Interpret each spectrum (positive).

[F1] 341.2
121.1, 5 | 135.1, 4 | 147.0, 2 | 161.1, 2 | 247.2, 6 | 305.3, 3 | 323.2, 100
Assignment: Tentative composition C23H33O2+. The call may need more than this one scan. tR 4445 s. Collision energy 35.

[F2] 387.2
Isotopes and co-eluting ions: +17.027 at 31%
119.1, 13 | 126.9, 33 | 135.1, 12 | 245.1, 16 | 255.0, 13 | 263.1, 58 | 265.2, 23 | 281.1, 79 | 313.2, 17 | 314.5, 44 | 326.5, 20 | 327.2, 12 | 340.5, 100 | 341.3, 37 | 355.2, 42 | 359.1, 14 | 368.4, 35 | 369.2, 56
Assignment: Tentative composition C22H27O6+. The call may need more than this one scan. tR 4467 s. Collision energy 35.

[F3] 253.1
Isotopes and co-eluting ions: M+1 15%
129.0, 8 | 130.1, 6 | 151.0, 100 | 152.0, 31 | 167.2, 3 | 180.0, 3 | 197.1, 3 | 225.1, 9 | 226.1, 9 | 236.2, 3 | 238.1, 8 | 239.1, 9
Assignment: Tentative composition C16H13O3+. This scan alone may not settle the call. tR 4463 s. Collision energy 35.

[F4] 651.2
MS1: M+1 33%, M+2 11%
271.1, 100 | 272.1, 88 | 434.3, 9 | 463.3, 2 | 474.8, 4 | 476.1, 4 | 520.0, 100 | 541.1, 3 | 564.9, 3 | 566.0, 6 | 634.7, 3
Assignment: Tentative composition C29H31O17+. The call may need more than this one scan. tR 4471 s. Collision energy 35.

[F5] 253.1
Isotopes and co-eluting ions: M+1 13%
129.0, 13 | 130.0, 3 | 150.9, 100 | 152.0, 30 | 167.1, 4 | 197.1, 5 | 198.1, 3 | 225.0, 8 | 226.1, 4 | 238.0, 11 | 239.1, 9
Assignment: Ion formula C16H13O3+; adduct and structure open. This scan alone may not settle the call. tR 4428 s. Collision energy 35.

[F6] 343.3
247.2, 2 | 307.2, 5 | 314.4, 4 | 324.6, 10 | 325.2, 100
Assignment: Tentative composition C20H39O2S+. The call may need more than this one scan. tR 4431 s. Collision energy 35.

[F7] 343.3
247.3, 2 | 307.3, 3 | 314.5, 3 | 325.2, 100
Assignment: Tentative composition C20H39O2S+. The call may need more than this one scan. tR 4466 s. Collision energy 35.

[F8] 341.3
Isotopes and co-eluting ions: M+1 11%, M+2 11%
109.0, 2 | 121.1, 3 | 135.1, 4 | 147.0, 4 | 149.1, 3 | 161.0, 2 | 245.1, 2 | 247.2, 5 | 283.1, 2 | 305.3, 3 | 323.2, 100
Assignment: Tentative composition C23H33O2+. The call may need more than this one scan. tR 4477 s. Collision energy 35.

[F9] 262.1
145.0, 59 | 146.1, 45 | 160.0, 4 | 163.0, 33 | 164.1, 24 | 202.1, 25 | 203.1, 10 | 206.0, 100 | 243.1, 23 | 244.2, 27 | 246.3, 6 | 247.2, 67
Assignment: Tentative composition C15H20NO3+. The call may need more than this one scan. tR 4442 s. Collision energy 35.

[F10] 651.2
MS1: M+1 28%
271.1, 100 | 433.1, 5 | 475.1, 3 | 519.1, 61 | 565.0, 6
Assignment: Ion formula C29H31O17+; adduct and structure open. This scan alone may not settle the call. tR 4449 s. Collision energy 35.

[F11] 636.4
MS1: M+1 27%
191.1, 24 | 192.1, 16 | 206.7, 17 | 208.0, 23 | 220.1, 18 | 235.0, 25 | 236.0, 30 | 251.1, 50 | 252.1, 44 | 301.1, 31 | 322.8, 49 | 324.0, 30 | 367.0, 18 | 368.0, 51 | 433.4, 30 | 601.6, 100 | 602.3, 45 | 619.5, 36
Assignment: Tentative composition C27H58NO15+. The call may need more than this one scan. tR 4466 s. Collision energy 35.

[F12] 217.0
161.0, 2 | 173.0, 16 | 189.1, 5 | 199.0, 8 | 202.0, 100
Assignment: Ion formula C12H9O4+; adduct and structure open. This scan alone may not settle the call. tR 4446 s. Collision energy 35.

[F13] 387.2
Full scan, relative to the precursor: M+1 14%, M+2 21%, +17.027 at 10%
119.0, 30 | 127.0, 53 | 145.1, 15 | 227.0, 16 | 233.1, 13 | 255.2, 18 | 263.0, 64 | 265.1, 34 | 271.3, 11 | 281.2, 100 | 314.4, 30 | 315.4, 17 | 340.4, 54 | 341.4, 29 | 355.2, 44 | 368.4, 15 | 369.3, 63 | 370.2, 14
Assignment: Tentative composition C22H27O6+. The call may need more than this one scan. tR 4468 s. Collision energy 35.

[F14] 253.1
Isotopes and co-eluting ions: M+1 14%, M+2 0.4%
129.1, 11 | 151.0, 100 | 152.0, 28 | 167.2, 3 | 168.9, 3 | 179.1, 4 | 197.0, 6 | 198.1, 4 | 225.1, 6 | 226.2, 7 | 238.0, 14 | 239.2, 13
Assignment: Ion formula C16H13O3+; adduct and structure open. This scan alone may not settle the call. tR 4426 s. Collision energy 35.

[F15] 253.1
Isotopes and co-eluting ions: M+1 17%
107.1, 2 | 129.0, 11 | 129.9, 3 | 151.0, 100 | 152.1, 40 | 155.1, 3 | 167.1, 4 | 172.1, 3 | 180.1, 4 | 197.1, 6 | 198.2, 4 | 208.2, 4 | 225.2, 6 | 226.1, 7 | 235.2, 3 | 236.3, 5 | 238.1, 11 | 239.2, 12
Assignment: Ion formula C16H13O3+; adduct and structure open. This scan alone may not settle the call. tR 4461 s. Collision energy 35.

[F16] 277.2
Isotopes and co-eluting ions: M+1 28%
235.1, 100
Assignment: Tentative composition C17H25O3+. This scan alone may not settle the call. tR 4439 s. Collision energy 35.

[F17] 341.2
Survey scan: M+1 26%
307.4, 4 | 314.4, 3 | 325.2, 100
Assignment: Tentative composition C20H37O2S+. This scan alone may not settle the call. tR 4468 s. Collision energy 35.

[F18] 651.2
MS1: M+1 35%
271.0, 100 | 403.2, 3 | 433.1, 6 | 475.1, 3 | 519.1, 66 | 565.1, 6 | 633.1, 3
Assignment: Ion formula C29H31O17+; adduct and structure open. This scan alone may not settle the call. tR 4452 s. Collision energy 35.

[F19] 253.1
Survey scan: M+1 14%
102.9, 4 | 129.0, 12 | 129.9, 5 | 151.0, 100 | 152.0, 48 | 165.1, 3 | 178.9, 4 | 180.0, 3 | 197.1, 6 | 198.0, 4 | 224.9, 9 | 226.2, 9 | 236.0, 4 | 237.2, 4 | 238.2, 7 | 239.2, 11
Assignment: Ion formula C16H13O3+; adduct and structure open. This scan alone may not settle the call. tR 4459 s. Collision energy 35.

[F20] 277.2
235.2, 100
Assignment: Tentative composition C17H25O3+. This scan alone may not settle the call. tR 4437 s. Collision energy 35.

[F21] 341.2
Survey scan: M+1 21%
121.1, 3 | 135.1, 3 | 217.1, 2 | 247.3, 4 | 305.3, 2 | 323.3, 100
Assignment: Tentative composition C23H33O2+. The call may need more than this one scan. tR 4435 s. Collision energy 35.

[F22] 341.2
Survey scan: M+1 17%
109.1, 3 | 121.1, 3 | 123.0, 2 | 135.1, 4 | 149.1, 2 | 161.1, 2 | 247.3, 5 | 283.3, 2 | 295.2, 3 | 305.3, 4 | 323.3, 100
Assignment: Tentative composition C23H33O2+. The call may need more than this one scan. tR 4484 s. Collision energy 35.

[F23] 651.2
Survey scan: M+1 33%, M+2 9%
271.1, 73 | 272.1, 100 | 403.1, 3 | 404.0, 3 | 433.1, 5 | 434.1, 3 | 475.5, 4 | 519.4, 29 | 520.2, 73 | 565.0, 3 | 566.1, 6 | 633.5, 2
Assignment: Tentative composition C29H31O17+. The call may need more than this one scan. tR 4473 s. Collision energy 35.

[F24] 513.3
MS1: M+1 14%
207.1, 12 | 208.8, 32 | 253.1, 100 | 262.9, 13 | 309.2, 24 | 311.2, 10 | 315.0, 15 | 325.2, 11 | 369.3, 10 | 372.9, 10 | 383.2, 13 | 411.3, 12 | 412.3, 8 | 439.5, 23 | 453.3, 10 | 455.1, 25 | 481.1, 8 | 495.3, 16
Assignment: Tentative composition C21H38N4NaO9+. The call may need more than this one scan. tR 4419 s. Collision energy 35.

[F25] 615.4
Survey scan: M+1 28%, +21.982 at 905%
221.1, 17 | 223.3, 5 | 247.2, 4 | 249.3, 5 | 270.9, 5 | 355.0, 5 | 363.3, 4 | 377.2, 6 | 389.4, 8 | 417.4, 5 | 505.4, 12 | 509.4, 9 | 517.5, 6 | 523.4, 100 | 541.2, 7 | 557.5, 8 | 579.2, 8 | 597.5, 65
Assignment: Tentative composition C40H55O5+. The call may need more than this one scan. tR 4481 s. Collision energy 35.

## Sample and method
Listed for the study as a whole: Petroselinum crispum, blank sample
Instrument: LTQ-FT (Thermo Fisher Scientific)
This injection: tissue: shoot; treatment: greenhouse grown, 15N labeled; cultivar: Paramount; organism: Petroselinum crispum
Dataset: LC-MS analysis of parsley
Repository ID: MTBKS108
